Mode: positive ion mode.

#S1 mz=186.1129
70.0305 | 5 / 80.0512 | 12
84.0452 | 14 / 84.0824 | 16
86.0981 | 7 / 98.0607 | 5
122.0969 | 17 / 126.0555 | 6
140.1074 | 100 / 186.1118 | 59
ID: Neutral losses: CH2O2 to 140.1074, CH2O2 + H2O to 122.0969. Candidate ion formulas, none certain: C9H16NO3+ 0.86. If right, neutral C9H15NO3, [M+H]+. Under C9H16NO3+: assigned ions: 140.1074 C8H14NO+, 126.0555 C6H8NO2+, 122.0969 C8H12N+, 98.0607 C5H8NO+, 84.0452 C4H6NO+. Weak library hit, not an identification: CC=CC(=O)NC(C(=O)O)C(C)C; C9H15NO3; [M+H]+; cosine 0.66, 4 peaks. Eluted at 2.3 min.

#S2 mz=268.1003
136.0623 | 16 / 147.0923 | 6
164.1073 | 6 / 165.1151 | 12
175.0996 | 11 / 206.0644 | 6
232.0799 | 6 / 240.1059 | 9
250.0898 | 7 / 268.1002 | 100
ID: Neutral losses: CO to 240.1059, 2 H2O to 232.0799. Eluted at 2.6 min.

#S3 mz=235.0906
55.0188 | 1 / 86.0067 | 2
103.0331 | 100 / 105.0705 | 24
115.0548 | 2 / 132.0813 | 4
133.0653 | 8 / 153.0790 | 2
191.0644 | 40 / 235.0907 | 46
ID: Ion formula probably C12H15N2OS+. Another ion of the same compound would help confirm this. Eluted at 2.4 min.
Assigned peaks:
m/z 235.0907 C12H15N2OS+ precursor
m/z 191.0644 C10H11N2S+ (loss of C2H4O)
m/z 133.0653 C9H9O+
m/z 105.0705 C8H9+
m/z 103.0331 C3H7N2S+

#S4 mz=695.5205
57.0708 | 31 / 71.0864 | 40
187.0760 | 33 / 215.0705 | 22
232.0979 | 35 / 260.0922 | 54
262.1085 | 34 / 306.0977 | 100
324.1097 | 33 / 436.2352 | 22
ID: Fragments with one fitting formula: 71.0864 C5H11+, 57.0708 C4H9+. Eluted at 3.6 min.

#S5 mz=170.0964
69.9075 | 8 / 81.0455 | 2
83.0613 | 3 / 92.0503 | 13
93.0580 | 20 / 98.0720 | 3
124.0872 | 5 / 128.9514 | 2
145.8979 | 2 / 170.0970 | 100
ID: Ion formula C12H12N+; adduct and structure open. Class: Benzene and substituted derivatives. This scan alone may not settle the call. Eluted at 4.4 min.
Assigned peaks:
m/z 170.0970 C12H12N+ precursor
m/z 93.0580 C6H7N+•
m/z 92.0503 C6H6N+ (loss of C6H6)

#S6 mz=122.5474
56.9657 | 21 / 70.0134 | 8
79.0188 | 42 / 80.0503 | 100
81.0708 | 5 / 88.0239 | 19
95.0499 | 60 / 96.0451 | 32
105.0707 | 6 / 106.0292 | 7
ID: Not annotated. Eluted at 6.3 min.

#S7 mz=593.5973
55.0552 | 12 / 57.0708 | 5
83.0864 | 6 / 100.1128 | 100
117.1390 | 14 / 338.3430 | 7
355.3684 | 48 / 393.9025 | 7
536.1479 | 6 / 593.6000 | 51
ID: Tentatively N-[6-(hexadecanoylamino)hexyl]hexadecanamide, CCCCCCCCCCCCCCCC(=O)NCCCCCCNC(=O)CCCCCCCCCCCCCCC or a related isomer (C38H76N2O2, [M+H]+). Class: Fatty Acyls. Eluted at 4.3 min.
Assigned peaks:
m/z 593.6000 C38H77N2O2+ precursor
m/z 338.3430 C22H44NO+
m/z 117.1390 C6H17N2+
m/z 100.1128 C6H14N+
m/z 83.0864 C6H11+
m/z 57.0708 C4H9+
m/z 55.0552 C4H7+
Chance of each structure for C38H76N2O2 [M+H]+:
N-[6-(hexadecanoylamino)hexyl]hexadecanamide, CCCCCCCCCCCCCCCC(=O)NCCCCCCNC(=O)CCCCCCCCCCCCCCC (53%)
N-[5-(hexadecanoylamino)-3-methylpentyl]hexadecanamide, CCCCCCCCCCCCCCCC(=O)NCCC(C)CCNC(=O)CCCCCCCCCCCCCCC (3%)
other (44%)

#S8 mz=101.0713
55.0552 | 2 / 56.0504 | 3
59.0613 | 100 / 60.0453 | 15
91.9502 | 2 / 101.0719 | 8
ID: Likely formula C4H8N2O ([M+H]+, ion C4H9N2O+). Class: Carboxylic acids and derivatives. Eluted at 4.0 min.
Assigned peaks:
m/z 101.0719 C4H9N2O+ precursor
m/z 60.0453 C2H6NO+ (loss of C2H3N)
m/z 59.0613 C2H7N2+ (loss of C2H2O)
Chance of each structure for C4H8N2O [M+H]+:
N-(1-aminoethylidene)acetamide, CC(=O)N=C(C)N (20%)
N-(methyliminomethyl)acetamide, CN=CNC(C)=O (5%)
other (75%)

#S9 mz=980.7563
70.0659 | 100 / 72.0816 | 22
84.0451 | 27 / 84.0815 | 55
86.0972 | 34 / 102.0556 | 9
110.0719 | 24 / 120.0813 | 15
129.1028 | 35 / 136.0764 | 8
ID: Fragments with one fitting formula: 120.0813 C8H10N+, 110.0719 C5H8N3+, 102.0556 C4H8NO2+, 86.0972 C5H12N+, 84.0815 C5H10N+, 84.0451 C4H6NO+, 72.0816 C4H10N+, 70.0659 C4H8N+. Possible markers: 110.0719 (histidine immonium), 86.0972 (leucine or isoleucine immonium), 84.0815 (lysine or pipecolate immonium). Eluted at 2.3 min.

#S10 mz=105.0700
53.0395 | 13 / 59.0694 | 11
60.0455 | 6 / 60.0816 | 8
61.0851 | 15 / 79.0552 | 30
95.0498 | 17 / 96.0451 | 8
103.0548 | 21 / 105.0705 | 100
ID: Ion formula C8H9+; adduct and structure open. Eluted at 2.3 min.

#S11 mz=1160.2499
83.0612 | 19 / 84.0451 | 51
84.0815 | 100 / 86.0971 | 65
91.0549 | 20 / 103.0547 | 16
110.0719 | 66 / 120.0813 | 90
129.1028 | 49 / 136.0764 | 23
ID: Fragments with one fitting formula: 136.0764 C8H10NO+, 120.0813 C8H10N+, 110.0719 C5H8N3+, 103.0547 C8H7+, 91.0549 C7H7+, 86.0971 C5H12N+, 84.0815 C5H10N+, 84.0451 C4H6NO+, 83.0612 C4H7N2+. Possible markers: 136.0764 (tyrosine immonium), 120.0813 (phenylalanine immonium), 110.0719 (histidine immonium). Eluted at 6.0 min.

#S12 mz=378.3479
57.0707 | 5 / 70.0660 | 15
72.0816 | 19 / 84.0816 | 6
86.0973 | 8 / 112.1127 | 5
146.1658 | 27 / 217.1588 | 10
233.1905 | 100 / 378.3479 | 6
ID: Candidate ion formulas, none certain: C23H44N3O+ 0.53. If right, neutral C23H43N3O, [M+H]+. Under C23H44N3O+: peaks explained: 233.1905 C16H25O+, 146.1658 C7H20N3+, 112.1127 C7H14N+, 86.0973 C5H12N+, 84.0816 C5H10N+, 72.0816 C4H10N+, 70.0660 C4H8N+, 57.0707 C4H9+. Eluted at 2.3 min.

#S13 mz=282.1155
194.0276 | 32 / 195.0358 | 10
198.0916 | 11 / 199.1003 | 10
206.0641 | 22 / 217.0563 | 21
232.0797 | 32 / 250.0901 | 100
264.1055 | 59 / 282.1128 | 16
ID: Ion formula probably C14H20NO3S+. Eluted at 2.7 min.
Assigned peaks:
m/z 250.0901 C13H16NO2S+ (loss of CH4O)
m/z 232.0797 C13H14NOS+ (loss of CH6O2)
m/z 217.0563 C12H11NOS+•
m/z 206.0641 C11H12NOS+ (loss of C3H8O2)
m/z 198.0916 C13H12NO+ (loss of CH8O2S)
m/z 194.0276 C9H8NO2S+ (loss of C5H12O)

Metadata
Organism or sample type: Mus musculus
Instrument: Q Exactive Plus
Sample metadata: latitude and longitude as deposited: 35.19 N, 97.44 W; treatment: influenza A virus infection; health: influenza; method: C8 reverse phase, positive polarity, ddMS2, Q Exactive Plus; extract: methanol-water then dichloromethane-methanol; material: lung tissue
Project: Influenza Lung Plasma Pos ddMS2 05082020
